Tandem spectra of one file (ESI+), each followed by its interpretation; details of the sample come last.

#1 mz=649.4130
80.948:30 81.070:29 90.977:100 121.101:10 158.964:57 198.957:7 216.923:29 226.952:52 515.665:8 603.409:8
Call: Fragments with one fitting formula: 121.101 C9H13+, 81.070 C6H9+. RT 74.0 min.

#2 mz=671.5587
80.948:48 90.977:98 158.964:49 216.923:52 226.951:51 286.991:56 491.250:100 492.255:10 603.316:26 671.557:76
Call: Likely inorganic or metal-containing ion. (p = 0.80). RT 74.1 min.

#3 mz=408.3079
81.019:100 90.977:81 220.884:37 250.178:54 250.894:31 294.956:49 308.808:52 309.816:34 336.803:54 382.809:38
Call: Unassigned. RT 74.1 min.

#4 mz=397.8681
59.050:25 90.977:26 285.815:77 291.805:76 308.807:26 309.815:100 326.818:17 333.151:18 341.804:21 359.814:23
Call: Likely inorganic or metal-containing ion. (p = 0.80). RT 74.2 min.

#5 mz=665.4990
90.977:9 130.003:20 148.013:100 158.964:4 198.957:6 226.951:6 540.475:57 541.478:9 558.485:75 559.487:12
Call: Ion C36H71N2NaO5P+, likely [M+Na]+ of C36H71N2O5P; structure open. Another ion of the same compound would help confirm this. (p = 0.72). RT 74.2 min.
Peaks:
- 540.475: C34H63NNaO2+ (C2H8NO3P lost)
- 148.013: C2H8NNaO3P+

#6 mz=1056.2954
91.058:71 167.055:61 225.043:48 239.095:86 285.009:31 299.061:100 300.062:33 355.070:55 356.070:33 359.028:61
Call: Likely siloxane background ion. (p = 0.95). RT 74.2 min.

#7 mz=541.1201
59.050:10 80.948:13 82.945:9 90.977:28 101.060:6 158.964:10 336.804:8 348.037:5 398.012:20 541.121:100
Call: Fragments with one fitting formula: 101.060 C5H9O2+. RT 74.2 min.

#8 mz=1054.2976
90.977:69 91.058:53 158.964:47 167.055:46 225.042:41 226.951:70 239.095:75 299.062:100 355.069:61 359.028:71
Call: Likely siloxane background ion. (p = 0.95). RT 74.3 min.

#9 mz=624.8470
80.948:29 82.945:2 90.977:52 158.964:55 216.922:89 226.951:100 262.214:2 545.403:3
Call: Likely inorganic or metal-containing ion. (p = 0.80). RT 74.3 min.

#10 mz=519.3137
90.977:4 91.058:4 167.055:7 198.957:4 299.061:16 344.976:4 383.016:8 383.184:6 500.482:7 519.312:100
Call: Unknown. RT 74.3 min.

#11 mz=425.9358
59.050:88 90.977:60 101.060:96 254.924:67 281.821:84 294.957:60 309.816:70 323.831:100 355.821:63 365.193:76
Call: Likely inorganic or metal-containing ion. (p = 0.80). RT 74.3 min.

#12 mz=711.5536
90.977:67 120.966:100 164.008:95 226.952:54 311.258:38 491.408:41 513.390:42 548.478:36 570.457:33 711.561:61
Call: No annotation. RT 74.3 min.

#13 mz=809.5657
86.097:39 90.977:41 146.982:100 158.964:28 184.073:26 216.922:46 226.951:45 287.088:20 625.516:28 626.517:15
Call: Fragments with one fitting formula: 86.097 C5H12N+. RT 74.4 min.

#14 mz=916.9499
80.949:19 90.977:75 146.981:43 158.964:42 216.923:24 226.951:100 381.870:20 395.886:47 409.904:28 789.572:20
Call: Unknown. RT 74.4 min.

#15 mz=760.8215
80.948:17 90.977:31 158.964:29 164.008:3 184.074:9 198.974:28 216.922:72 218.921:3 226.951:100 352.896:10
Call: Probably not a sample metabolite as such: salt cluster ion, C10H10O20ClNa12+. (p = 0.74). RT 74.4 min.

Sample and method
Organism: Bathymodiolus brooksi
Instrument: Q Exactive
Preparation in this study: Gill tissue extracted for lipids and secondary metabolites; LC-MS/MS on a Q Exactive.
Run details: material: gill tissue
Project: Bathymodiolus comp
MassIVE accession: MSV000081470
